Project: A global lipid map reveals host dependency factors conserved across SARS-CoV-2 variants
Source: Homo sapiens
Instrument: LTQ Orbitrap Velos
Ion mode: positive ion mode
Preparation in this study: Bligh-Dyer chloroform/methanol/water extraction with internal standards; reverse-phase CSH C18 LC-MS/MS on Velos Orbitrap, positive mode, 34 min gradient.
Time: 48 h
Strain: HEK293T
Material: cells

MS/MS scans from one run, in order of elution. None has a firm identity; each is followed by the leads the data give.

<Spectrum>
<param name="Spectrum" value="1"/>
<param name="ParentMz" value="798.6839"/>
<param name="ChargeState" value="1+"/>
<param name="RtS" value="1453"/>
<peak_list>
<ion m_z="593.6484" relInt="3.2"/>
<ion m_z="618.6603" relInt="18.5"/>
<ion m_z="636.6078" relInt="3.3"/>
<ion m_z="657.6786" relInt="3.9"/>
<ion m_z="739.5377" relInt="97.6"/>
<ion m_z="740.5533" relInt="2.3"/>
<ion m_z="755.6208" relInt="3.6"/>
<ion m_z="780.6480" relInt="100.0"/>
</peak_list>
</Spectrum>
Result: Tentative composition C47H92NO8+. A better scan would help confirm this.

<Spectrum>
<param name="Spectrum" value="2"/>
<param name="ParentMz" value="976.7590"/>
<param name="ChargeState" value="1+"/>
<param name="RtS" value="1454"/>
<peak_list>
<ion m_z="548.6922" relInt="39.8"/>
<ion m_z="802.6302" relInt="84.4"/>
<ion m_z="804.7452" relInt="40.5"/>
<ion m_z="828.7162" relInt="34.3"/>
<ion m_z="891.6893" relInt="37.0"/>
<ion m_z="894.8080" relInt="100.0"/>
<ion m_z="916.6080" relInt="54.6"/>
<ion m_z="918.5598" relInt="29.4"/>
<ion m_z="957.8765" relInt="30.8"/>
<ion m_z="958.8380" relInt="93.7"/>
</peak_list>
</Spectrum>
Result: Tentative composition C54H104NO13+. The selected precursor is its M+2 isotope peak.

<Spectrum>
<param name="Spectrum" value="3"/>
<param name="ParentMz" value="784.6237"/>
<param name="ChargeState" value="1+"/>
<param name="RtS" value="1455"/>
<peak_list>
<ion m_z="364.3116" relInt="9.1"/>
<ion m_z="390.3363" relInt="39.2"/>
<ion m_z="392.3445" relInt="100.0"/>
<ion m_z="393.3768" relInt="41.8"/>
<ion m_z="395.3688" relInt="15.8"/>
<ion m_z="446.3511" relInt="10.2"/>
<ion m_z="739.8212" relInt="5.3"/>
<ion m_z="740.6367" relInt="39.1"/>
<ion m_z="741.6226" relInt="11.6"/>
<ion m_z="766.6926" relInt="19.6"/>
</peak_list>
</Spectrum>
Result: Tentative composition C45H87NO7P+. A better scan would help confirm this.

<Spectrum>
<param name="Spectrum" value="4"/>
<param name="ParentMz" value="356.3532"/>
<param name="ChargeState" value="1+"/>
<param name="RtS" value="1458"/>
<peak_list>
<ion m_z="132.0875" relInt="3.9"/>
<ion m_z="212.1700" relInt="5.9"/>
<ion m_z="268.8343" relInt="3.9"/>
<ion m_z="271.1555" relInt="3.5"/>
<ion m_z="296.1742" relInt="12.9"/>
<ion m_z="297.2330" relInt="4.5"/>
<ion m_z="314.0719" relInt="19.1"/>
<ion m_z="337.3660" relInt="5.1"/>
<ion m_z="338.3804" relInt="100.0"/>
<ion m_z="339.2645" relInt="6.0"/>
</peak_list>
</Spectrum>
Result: Ion formula C22H46NO2+; adduct and structure open. Much of the strong signal is not assigned to this ion.

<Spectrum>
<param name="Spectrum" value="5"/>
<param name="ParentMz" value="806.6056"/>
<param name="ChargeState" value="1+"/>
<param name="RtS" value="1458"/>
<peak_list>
<ion m_z="95.0858" relInt="14.2" label="C7H11+"/>
<ion m_z="120.9664" relInt="68.1"/>
<ion m_z="145.9981" relInt="13.4" label="C2H6NNaO3P+"/>
<ion m_z="164.0088" relInt="100.0" label="C2H8NNaO4P+"/>
<ion m_z="184.0738" relInt="12.4"/>
<ion m_z="307.3004" relInt="39.1" label="C21H39O+"/>
<ion m_z="495.2861" relInt="33.2" label="C25H45NaO6P+"/>
<ion m_z="643.6039" relInt="26.4"/>
<ion m_z="665.5861" relInt="35.1" label="C43H78NaO3+"/>
<ion m_z="763.5630" relInt="90.3" label="C43H81NaO7P+"/>
</peak_list>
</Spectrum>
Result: Tentative composition C45H86NNaO7P+. Class: Glycerophospholipids. (p = 0.65)

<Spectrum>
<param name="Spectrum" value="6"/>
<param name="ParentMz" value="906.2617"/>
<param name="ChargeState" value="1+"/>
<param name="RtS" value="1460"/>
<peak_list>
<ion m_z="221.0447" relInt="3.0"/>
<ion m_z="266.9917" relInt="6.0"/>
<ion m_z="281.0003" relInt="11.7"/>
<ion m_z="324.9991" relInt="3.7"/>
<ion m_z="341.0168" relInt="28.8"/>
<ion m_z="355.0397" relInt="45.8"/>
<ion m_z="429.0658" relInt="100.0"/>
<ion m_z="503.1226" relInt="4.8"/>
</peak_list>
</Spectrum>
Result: Reads as siloxane background ion. A better scan would help confirm this. (p = 0.93)

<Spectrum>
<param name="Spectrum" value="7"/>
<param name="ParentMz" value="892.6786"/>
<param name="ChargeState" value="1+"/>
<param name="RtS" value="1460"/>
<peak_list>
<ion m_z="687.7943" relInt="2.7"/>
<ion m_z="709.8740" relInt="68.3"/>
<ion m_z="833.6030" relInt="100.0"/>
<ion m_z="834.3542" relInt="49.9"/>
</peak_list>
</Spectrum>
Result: Ion formula C50H96NNaO8P+; adduct and structure open. A better scan would help confirm this. Much of the strong signal is not assigned to this ion.

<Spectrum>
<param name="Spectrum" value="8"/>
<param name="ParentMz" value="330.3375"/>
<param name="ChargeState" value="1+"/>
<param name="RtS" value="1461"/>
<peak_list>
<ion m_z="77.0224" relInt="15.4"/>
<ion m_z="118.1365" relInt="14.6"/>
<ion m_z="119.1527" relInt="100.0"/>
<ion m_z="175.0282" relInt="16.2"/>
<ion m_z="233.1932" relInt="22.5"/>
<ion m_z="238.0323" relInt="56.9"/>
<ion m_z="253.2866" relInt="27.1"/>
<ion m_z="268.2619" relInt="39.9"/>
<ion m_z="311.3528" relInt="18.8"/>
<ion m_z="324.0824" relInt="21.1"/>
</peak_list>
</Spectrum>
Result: Tentative composition C20H44NO2+. Much of the strong signal is not assigned to this ion.

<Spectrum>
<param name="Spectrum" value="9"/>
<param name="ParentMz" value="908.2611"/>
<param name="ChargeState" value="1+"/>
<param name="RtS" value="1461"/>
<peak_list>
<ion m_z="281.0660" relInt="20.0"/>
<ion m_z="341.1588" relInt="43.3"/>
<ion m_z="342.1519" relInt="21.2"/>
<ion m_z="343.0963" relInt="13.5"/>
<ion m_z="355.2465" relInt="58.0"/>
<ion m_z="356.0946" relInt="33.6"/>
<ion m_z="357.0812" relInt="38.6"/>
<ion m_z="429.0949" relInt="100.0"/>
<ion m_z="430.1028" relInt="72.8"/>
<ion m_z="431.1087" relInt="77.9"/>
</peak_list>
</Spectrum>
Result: Reads as siloxane background ion. A better scan would help confirm this. (p = 0.93)

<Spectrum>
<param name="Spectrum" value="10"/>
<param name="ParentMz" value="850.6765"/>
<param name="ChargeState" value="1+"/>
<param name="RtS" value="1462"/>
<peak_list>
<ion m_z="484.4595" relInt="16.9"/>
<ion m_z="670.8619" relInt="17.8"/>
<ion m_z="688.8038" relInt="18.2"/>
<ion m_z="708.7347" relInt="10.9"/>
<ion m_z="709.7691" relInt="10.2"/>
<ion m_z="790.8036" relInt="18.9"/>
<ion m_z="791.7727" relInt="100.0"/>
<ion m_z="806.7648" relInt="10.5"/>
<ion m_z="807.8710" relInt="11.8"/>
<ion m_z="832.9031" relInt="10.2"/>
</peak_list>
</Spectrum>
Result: Tentative composition C48H93NNaO9+. This ion alone may not settle the call.

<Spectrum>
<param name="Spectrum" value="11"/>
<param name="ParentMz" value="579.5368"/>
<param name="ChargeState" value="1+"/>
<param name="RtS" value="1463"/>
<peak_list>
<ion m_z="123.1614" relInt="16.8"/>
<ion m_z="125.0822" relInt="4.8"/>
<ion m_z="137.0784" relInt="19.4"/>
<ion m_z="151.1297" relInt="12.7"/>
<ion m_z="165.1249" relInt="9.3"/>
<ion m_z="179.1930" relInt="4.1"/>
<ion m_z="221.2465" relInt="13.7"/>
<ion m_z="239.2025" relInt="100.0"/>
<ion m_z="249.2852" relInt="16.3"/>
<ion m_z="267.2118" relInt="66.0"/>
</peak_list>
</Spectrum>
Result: Ion formula C37H71O4+; adduct and structure open. A better scan would help confirm this.

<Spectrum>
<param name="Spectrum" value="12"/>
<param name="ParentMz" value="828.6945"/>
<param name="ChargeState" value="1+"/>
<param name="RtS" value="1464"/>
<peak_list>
<ion m_z="184.0198" relInt="10.9"/>
<ion m_z="687.6286" relInt="100.0" label="C45H83O4+"/>
<ion m_z="810.6536" relInt="10.4"/>
</peak_list>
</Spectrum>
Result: Probably HexCer 42:0;O4, C48H95NO10, as [M+H-H2O]+. A better scan would help confirm this. (p = 0.71)

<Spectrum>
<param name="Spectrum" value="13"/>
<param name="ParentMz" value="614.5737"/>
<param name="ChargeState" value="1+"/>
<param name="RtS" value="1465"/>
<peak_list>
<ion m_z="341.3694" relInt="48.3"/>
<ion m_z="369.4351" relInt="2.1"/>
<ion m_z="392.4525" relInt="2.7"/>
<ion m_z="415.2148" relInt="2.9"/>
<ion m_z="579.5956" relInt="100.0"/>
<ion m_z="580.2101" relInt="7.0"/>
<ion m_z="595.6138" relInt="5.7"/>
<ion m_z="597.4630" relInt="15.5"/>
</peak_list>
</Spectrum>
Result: Tentative composition C37H76NO5+. A better scan would help confirm this. Much of the strong signal is not assigned to this ion.

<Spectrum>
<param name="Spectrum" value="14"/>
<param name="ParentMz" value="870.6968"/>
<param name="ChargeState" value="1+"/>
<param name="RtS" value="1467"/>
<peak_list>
<ion m_z="184.0976" relInt="100.0" label="C9H14NO3+"/>
<ion m_z="606.5339" relInt="2.2"/>
<ion m_z="810.6738" relInt="10.8" label="C48H93NO6P+"/>
<ion m_z="811.8591" relInt="6.8"/>
</peak_list>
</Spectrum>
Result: Tentative composition C50H97NO8P+. Class: Glycerophospholipids. (p = 0.84)

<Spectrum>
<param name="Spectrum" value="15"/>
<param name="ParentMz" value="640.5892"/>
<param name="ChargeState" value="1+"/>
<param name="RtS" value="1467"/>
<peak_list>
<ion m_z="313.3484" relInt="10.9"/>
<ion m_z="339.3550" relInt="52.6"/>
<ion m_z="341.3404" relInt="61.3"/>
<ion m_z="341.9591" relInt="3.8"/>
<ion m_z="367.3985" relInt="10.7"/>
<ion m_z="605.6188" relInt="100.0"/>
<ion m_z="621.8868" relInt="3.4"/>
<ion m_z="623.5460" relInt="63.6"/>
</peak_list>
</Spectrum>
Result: Tentative composition C39H78NO5+. A better scan would help confirm this. Much of the strong signal is not assigned to this ion.

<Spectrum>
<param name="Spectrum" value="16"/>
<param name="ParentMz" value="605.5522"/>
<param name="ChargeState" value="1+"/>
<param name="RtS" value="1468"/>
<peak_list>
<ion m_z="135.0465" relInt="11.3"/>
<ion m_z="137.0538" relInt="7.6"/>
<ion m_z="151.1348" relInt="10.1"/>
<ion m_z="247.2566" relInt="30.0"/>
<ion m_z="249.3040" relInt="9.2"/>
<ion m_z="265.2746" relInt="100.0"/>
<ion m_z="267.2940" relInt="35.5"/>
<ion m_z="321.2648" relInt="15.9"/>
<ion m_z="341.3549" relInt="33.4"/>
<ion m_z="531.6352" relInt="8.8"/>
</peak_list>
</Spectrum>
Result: Tentative composition C39H73O4+. A better scan would help confirm this. Much of the strong signal is not assigned to this ion.

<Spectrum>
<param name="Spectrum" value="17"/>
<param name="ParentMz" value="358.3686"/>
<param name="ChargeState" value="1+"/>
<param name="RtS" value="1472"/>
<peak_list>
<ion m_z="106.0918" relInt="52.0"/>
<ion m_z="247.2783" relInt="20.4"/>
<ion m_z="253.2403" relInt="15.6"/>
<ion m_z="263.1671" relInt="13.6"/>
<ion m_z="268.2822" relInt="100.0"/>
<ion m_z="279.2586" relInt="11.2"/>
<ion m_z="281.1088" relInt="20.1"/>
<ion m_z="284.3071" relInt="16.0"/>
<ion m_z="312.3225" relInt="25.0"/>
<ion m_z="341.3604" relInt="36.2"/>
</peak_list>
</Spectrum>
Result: Tentative composition C22H48NO2+.

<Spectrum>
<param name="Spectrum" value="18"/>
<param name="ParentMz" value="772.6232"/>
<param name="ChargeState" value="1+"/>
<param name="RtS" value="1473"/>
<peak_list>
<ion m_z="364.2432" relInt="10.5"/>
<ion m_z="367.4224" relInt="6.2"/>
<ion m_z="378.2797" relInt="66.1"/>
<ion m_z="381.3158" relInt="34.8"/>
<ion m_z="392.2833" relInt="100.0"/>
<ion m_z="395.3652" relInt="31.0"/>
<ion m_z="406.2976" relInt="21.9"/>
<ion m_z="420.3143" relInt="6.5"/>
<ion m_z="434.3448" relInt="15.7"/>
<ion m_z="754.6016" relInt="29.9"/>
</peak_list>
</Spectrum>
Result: Tentative composition C44H87NO7P+.

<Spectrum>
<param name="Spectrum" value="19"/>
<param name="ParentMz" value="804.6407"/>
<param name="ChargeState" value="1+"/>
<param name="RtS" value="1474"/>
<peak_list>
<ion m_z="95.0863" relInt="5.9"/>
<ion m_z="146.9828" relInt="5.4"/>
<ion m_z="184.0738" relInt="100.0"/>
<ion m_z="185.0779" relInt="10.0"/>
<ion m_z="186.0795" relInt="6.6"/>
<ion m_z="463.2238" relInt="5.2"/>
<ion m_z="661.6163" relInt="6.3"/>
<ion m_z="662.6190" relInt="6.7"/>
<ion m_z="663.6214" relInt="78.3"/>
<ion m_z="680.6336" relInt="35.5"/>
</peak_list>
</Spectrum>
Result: Tentative composition C45H89NO8P+. The selected precursor is its M+2 isotope peak. (p = 0.69)

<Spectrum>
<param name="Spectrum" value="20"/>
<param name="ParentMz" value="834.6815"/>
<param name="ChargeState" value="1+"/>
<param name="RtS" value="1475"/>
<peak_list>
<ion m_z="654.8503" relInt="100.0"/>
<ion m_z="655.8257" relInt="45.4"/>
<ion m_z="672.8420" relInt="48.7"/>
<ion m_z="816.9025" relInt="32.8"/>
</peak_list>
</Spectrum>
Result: Tentative composition C48H93NNaO8+. This ion alone may not settle the call.

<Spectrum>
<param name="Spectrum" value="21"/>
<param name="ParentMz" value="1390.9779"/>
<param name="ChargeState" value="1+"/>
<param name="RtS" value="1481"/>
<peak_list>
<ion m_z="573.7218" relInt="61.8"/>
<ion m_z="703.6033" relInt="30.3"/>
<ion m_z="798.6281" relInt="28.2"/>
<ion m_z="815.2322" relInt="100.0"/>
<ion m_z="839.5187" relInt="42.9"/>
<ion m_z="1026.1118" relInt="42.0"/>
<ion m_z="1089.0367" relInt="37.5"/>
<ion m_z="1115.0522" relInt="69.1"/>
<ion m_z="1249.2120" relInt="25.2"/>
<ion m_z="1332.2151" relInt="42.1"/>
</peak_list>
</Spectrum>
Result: Tentative composition C75H142NO17P2+. A better scan would help confirm this.

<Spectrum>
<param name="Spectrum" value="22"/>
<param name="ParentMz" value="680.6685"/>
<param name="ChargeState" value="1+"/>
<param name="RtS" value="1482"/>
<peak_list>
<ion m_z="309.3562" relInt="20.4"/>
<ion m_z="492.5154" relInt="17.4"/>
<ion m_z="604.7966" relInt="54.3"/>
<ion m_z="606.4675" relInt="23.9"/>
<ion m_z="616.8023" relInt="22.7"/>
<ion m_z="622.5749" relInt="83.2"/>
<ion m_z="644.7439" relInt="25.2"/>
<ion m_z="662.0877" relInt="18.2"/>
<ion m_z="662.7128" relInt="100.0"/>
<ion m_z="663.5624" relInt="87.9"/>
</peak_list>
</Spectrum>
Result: Reads as inorganic or metal-containing ion. (p = 0.65)

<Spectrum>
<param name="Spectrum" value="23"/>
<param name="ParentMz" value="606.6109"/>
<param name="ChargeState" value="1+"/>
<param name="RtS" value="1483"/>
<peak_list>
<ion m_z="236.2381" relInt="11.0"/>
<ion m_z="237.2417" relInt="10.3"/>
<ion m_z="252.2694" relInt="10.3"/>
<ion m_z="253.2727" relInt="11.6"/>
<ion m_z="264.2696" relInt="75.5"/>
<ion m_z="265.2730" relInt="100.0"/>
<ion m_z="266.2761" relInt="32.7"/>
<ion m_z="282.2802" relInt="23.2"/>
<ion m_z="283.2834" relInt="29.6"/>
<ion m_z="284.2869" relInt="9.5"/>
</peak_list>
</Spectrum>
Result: Tentative composition C40H78NO2+. The selected precursor is its M+2 isotope peak.

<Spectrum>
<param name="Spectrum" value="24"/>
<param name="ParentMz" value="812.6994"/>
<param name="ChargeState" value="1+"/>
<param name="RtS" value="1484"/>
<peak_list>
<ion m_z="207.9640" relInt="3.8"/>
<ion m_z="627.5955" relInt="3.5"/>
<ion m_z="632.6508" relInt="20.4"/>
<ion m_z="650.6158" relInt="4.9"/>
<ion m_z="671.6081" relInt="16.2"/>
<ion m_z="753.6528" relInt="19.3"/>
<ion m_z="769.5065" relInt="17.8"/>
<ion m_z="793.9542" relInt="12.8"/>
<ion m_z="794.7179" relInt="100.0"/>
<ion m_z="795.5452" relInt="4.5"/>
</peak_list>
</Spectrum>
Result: Tentative composition C48H94NO8+. Much of the strong signal is not assigned to this ion.

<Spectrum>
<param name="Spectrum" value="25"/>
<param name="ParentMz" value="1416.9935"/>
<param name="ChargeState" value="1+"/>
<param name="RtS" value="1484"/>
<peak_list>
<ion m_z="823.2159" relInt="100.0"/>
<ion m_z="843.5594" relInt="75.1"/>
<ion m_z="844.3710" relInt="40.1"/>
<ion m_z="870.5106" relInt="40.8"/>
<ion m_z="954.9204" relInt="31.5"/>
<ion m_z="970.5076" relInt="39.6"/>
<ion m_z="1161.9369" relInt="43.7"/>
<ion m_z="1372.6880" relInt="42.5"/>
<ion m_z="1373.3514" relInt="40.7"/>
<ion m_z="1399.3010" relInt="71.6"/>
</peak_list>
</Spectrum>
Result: Tentative composition C77H144NO17P2+. Much of the strong signal is not assigned to this ion.

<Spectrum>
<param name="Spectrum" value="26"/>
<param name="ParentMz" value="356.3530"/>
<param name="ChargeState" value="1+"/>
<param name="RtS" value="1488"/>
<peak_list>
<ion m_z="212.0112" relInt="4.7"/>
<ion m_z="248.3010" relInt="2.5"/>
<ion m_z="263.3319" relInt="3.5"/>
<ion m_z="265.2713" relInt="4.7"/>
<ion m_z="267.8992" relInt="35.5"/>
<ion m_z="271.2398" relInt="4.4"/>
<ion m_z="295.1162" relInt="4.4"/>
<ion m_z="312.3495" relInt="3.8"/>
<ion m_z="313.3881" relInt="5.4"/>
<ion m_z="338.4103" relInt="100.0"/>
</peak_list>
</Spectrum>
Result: Tentative composition C22H46NO2+. Much of the strong signal is not assigned to this ion.

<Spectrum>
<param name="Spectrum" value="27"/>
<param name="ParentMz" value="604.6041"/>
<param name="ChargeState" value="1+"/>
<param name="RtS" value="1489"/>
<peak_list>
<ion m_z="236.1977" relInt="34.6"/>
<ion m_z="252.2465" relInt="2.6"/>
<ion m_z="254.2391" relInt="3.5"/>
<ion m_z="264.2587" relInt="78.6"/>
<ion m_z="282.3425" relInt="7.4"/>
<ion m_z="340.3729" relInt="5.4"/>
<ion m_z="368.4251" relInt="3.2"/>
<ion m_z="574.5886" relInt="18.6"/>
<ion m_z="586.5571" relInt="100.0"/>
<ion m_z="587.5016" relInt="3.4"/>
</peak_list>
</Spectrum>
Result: Ion formula C40H78NO2+; adduct and structure open. A better scan would help confirm this. Much of the strong signal is not assigned to this ion.

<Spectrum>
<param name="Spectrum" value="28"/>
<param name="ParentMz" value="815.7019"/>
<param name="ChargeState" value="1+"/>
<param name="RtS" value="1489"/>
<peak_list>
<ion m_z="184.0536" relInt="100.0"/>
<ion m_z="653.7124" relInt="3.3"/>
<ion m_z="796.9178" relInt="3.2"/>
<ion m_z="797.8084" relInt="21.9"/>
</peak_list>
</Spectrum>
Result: Probably SM 42:1;O2, C47H95N2O6P, as [M+H]+. (p = 0.75)

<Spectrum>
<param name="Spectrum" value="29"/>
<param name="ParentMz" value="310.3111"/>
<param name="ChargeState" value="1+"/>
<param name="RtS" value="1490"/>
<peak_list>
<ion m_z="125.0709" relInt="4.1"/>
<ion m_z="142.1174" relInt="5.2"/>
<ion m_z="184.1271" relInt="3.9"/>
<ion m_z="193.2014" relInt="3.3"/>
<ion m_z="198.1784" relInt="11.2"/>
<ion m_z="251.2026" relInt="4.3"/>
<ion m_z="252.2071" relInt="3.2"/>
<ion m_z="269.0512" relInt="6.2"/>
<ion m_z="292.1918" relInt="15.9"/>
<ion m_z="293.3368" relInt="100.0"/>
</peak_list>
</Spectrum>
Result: Ion formula C20H40NO+; adduct and structure open. A better scan would help confirm this. Much of the strong signal is not assigned to this ion.

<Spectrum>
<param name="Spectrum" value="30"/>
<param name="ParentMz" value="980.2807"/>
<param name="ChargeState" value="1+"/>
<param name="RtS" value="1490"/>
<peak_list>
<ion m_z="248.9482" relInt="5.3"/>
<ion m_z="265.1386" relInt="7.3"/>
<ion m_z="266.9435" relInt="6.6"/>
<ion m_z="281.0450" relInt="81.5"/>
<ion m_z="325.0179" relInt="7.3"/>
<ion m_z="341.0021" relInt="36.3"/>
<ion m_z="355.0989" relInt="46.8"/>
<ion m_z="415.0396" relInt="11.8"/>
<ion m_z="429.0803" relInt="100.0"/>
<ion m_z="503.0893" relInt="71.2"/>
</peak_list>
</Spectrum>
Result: Reads as siloxane background ion. A better scan would help confirm this. (p = 0.93)
